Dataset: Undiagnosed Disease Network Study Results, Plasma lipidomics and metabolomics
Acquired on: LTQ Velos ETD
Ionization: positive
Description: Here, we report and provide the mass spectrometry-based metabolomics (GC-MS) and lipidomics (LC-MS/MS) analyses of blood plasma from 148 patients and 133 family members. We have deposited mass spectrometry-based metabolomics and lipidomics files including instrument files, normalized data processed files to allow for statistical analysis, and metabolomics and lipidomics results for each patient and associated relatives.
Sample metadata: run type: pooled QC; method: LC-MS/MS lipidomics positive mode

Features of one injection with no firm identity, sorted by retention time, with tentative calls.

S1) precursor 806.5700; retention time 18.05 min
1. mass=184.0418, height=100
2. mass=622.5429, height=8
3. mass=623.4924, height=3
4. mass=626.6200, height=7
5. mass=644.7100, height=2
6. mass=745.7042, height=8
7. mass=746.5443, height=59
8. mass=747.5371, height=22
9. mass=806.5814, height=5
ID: Best ion formula, uncertain: C46H81NO8P+. A better scan would help confirm this.

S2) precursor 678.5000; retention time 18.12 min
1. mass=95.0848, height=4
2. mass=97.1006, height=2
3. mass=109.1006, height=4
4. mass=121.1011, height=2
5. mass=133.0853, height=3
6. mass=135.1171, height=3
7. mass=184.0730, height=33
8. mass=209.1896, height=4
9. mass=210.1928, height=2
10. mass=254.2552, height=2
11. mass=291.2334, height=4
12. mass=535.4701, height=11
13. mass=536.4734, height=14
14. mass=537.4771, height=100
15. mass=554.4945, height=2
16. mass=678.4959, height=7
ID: Reads as inorganic or metal-containing ion. A better scan would help confirm this.

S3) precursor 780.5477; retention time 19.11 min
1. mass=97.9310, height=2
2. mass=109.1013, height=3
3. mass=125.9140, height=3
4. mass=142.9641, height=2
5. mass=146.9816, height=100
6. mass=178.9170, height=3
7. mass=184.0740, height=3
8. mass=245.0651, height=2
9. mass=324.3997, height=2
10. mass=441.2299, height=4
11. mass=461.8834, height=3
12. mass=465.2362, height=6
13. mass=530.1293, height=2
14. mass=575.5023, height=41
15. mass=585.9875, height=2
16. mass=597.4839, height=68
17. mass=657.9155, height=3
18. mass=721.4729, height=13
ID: Precursor loses C3H9N to 721.4729. Ion C42H80NNaO8P+, likely [M+Na]+ of C42H80NO8P; structure open.

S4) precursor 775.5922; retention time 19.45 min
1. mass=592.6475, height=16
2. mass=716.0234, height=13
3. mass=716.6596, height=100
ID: Best ion formula, uncertain: C42H84N2O8P+. A better scan would help confirm this. Much of the strong signal is not assigned to this ion.

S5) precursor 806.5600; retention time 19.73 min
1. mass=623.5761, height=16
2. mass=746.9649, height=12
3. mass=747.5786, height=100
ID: Best ion formula, uncertain: C44H82NNaO8P+. A better scan would help confirm this.

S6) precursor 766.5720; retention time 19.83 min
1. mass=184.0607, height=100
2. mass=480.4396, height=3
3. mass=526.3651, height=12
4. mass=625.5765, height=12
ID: Probably PC 36:3, C44H82NO8P, as [M+H-H2O]+.

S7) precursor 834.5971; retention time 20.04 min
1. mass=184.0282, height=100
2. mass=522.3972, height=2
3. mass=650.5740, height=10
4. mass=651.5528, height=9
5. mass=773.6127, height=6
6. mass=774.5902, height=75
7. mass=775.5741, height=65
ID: Best ion formula, uncertain: C48H85NO8P+. A better scan would help confirm this.

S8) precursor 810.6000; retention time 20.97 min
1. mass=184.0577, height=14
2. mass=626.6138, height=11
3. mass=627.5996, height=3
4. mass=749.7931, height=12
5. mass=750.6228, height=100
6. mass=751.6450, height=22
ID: Best ion formula, uncertain: C46H85NO8P+. A better scan would help confirm this.

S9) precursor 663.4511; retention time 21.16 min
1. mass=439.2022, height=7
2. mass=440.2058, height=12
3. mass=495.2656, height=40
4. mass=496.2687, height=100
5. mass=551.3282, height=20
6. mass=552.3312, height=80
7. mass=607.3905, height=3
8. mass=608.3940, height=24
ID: [M+H]+ of C42H63O4P, probably Tris(2,4-di-tert-butylphenyl)phosphate, CC(C)(C)c1ccc(OP(=O)(Oc2ccc(C(C)(C)C)cc2C(C)(C)C)Oc2ccc(C(C)(C)C)cc2C(C)(C)C)c(C(C)(C)C)c1.

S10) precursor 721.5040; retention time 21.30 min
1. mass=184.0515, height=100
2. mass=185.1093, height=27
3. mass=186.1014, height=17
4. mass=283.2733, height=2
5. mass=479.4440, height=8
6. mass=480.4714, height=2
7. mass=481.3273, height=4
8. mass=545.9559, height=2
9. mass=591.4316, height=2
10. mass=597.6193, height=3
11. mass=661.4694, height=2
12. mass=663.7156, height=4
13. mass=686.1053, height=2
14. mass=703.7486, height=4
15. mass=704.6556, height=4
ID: Best ion formula, uncertain: C38H73O12+. A better scan would help confirm this.

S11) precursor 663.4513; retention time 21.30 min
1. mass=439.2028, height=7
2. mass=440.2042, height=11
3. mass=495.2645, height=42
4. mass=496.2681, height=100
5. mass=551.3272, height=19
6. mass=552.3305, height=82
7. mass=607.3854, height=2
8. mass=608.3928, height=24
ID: [M+H]+ of C42H63O4P, probably Tris(2,4-di-tert-butylphenyl)phosphate, CC(C)(C)c1ccc(OP(=O)(Oc2ccc(C(C)(C)C)cc2C(C)(C)C)Oc2ccc(C(C)(C)C)cc2C(C)(C)C)c(C(C)(C)C)c1. Much of the strong signal is not assigned to this ion.

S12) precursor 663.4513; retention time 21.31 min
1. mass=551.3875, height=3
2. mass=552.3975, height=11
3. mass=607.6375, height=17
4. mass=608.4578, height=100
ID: The ion is C42H64O4P+. A better scan would help confirm this. Much of the strong signal is not assigned to this ion.

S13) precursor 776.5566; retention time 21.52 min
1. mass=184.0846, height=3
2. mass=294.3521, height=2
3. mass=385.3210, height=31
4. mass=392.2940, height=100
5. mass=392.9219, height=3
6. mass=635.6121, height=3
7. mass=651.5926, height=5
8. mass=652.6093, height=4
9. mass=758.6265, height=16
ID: Best ion formula, uncertain: C45H79NO7P+.

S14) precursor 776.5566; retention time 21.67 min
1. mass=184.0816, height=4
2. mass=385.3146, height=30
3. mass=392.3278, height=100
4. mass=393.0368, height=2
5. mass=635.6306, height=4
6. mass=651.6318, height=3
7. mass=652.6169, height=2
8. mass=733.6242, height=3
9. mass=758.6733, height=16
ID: The ion is C45H79NO7P+. Likely class: Glycerophospholipids. A better scan would help confirm this.

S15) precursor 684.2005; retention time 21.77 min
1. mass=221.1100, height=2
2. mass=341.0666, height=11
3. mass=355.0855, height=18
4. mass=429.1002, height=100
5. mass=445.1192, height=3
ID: Reads as siloxane background ion. A better scan would help confirm this.

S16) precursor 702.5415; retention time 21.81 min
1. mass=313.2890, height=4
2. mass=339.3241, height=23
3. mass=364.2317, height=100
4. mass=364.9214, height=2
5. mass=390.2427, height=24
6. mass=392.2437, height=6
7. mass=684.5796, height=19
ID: Best ion formula, uncertain: C39H77NO7P+. A better scan would help confirm this.

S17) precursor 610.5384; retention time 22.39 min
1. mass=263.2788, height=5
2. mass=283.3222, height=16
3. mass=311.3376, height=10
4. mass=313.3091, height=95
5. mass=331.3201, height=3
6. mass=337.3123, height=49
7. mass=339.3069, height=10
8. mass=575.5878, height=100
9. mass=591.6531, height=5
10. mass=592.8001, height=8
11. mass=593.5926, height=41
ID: The ion is C37H72NO5+. A better scan would help confirm this.

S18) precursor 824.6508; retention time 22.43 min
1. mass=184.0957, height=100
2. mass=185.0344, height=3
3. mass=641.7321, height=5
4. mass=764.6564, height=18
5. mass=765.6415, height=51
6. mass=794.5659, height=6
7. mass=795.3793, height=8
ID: A weak lead: PC 40:2, C48H92NO8P, [M+H-H2O]+. A better scan would help confirm this.

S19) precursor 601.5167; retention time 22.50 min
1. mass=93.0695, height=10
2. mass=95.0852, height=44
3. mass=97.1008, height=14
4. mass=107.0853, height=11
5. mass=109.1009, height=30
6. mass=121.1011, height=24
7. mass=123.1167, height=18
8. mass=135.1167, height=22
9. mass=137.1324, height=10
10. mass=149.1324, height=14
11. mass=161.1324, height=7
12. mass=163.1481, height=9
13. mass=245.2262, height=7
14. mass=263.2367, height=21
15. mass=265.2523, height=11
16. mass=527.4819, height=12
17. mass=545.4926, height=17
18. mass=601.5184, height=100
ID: Best ion formula, uncertain: C39H69O4+.

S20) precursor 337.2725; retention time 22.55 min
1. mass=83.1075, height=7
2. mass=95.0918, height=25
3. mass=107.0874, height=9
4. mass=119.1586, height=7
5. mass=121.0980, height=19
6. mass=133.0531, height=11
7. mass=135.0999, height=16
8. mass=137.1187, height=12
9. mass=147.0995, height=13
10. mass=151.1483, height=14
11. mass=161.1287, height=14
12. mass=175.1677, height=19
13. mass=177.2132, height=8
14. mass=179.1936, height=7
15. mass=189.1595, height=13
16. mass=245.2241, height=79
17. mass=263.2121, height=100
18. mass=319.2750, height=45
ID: Best ion formula, uncertain: C21H37O3+.

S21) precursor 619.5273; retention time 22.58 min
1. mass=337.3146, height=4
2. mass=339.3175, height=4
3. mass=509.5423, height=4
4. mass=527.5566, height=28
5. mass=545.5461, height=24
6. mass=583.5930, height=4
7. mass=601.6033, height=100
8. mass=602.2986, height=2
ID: Reads as inorganic or metal-containing ion.

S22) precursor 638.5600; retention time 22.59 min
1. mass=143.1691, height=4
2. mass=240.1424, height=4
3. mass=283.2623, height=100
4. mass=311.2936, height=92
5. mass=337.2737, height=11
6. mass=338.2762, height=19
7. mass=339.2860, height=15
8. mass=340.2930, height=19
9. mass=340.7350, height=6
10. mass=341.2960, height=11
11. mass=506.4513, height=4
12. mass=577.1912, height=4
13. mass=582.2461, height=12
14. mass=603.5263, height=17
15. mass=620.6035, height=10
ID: Best ion formula, uncertain: C39H74NO5+.

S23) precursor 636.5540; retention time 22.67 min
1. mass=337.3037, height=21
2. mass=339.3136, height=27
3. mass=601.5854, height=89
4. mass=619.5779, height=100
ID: Reads as inorganic or metal-containing ion.

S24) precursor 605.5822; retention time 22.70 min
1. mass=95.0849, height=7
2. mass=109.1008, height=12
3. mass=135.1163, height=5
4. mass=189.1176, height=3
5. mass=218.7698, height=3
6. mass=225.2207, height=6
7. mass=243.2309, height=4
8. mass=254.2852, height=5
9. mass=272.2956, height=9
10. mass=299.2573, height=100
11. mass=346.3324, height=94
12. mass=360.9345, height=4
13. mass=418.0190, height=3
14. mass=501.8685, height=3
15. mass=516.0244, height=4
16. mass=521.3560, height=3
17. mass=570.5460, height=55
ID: Precursor loses H2O + NH3 to 570.5460. By mass alone: 135.1163 C10H15+, 109.1008 C8H13+, 95.0849 C7H11+. Formula: undetermined. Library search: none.

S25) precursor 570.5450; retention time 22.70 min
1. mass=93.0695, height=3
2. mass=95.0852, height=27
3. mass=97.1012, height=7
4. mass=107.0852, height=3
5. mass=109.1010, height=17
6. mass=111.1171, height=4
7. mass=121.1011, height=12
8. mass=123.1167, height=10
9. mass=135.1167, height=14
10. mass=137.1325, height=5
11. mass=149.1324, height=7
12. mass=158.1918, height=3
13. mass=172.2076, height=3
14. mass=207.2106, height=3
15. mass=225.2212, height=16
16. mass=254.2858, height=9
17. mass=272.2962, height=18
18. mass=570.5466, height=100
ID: Best ion formula, uncertain: C35H72NO4+. A better scan would help confirm this.
